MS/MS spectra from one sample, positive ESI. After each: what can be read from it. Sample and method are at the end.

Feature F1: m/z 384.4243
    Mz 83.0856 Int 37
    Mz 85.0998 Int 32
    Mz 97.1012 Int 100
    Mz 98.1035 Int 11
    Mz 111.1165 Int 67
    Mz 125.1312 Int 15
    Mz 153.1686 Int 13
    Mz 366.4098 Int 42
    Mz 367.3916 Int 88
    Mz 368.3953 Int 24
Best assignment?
Likely formula C25H53NO ([M+H]+, ion C25H54NO+). Retention 1186 s.
Fragment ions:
- m/z 83.0856 C6H11+
- m/z 85.0998 C6H13+
- m/z 97.1012 C7H13+
- m/z 111.1165 C8H15+
- m/z 125.1312 C9H17+
- m/z 366.4098 C25H52N+
- m/z 367.3916 C25H51O+

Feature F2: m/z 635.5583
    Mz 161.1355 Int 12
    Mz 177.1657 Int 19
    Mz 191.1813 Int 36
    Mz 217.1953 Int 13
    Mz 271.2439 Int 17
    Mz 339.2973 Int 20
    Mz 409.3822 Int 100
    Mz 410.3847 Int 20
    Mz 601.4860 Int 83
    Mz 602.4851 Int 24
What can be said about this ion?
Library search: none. No confident formula. Retention 1194 s.

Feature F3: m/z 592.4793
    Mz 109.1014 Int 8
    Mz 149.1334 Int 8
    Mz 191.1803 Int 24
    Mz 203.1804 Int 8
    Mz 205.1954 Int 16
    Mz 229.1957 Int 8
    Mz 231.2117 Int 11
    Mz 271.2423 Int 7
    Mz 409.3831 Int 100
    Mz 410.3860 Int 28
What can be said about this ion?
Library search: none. No confident formula. By mass alone: 149.1334 C11H17+. Retention 1174 s.

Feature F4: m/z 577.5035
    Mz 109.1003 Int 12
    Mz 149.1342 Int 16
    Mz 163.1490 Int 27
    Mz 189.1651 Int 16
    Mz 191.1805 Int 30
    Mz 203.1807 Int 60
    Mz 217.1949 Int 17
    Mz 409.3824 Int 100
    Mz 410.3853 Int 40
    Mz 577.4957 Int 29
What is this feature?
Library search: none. No confident formula. By mass alone: 163.1490 C12H19+. Retention 1173 s.

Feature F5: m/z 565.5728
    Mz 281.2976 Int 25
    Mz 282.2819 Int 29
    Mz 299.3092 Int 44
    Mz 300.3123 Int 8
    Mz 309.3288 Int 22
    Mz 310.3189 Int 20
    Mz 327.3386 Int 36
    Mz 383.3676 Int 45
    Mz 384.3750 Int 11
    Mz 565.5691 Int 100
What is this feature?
The ion is C36H73N2O2+. A better scan would help confirm this. Retention 1203 s.
Fragment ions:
- m/z 281.2976 C18H37N2+
- m/z 282.2819 C18H36NO+
- m/z 309.3288 C20H41N2+
- m/z 327.3386 C20H43N2O+
- m/z 565.5691 C36H73N2O2+ precursor

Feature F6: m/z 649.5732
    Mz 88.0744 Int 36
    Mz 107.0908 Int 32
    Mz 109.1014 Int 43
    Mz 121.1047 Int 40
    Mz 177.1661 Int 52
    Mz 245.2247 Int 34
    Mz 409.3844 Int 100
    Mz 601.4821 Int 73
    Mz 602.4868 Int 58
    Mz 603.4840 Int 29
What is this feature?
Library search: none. No confident formula. By mass alone: 109.1014 C8H13+, 88.0744 C4H10NO+. Retention 1200 s.

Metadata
Source given for the study: eudicotyledons
Acquired on: Maxis II q-TOF
Preparation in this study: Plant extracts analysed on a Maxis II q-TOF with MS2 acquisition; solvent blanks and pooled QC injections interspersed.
Sample metadata: material: stem
Title: Various plant parts
